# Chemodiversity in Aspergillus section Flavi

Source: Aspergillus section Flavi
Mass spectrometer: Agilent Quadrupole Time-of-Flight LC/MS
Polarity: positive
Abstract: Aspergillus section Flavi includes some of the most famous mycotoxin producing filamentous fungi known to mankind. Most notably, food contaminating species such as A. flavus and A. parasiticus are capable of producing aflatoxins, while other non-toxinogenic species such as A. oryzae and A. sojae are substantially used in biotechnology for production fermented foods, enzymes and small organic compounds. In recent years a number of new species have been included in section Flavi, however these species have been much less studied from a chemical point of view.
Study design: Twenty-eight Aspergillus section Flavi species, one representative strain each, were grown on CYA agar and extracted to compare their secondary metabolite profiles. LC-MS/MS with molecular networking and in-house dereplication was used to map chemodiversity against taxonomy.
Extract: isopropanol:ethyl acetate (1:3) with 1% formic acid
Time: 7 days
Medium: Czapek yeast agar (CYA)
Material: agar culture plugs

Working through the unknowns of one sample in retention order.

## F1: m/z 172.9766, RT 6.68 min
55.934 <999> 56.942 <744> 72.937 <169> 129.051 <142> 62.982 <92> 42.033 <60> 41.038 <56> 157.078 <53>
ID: Likely inorganic or metal-containing ion.

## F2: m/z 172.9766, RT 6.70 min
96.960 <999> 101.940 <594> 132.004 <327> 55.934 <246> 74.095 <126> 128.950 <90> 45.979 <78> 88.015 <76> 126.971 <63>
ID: Likely inorganic or metal-containing ion.

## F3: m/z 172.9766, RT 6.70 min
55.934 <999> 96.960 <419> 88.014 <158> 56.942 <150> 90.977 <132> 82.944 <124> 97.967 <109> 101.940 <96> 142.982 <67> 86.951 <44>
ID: Likely inorganic or metal-containing ion.

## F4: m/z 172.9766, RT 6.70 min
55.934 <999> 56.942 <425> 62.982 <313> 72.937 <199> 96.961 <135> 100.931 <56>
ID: Likely inorganic or metal-containing ion.

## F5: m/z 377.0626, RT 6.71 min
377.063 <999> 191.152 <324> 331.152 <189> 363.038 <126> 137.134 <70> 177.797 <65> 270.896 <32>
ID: Best ion formula, uncertain: C19H14NaO7+. This scan alone may not settle the call.

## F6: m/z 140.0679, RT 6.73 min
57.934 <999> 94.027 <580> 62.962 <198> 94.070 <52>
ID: Losses from the precursor: C2H6O to 94.027. Best ion formula, uncertain: C5H11NNaO2+. This scan alone may not settle the call. Some main peaks are unassigned, so the spectrum may be mixed.

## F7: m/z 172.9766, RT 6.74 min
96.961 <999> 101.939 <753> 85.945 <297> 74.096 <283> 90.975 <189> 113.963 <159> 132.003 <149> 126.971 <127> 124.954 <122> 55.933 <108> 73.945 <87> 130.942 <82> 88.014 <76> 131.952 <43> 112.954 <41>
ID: Likely inorganic or metal-containing ion.

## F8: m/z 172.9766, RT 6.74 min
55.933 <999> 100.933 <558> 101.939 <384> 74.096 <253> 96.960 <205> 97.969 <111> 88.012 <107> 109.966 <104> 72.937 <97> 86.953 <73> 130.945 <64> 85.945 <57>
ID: Likely inorganic or metal-containing ion.

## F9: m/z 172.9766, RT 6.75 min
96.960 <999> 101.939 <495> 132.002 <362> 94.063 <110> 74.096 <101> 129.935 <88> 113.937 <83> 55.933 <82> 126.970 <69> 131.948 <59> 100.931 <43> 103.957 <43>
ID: Likely inorganic or metal-containing ion.

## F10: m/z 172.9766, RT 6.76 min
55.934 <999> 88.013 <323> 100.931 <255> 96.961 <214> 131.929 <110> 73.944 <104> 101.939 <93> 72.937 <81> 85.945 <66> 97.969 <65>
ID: Likely inorganic or metal-containing ion.

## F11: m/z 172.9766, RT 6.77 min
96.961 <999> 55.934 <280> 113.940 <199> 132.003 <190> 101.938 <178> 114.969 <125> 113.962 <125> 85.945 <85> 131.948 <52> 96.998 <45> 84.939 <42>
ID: Likely inorganic or metal-containing ion.

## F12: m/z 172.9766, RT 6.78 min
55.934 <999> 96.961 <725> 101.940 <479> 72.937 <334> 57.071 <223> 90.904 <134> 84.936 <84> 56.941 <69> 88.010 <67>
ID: Likely inorganic or metal-containing ion.

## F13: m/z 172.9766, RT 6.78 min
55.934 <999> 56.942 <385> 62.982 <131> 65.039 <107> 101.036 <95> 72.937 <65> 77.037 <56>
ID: Likely inorganic or metal-containing ion.

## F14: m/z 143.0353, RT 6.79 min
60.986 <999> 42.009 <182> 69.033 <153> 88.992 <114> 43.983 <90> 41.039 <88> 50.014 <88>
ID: Small ions: 69.033 C4H5O+, 41.039 C3H5+.

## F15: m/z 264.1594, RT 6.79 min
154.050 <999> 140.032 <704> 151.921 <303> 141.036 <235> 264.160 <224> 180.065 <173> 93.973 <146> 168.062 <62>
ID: Best ion formula, uncertain: C15H22NO3+. This scan alone may not settle the call.

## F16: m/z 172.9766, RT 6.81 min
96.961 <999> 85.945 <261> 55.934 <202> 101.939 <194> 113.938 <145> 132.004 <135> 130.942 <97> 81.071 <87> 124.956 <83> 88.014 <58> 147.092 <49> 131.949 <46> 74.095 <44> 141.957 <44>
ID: Likely inorganic or metal-containing ion.
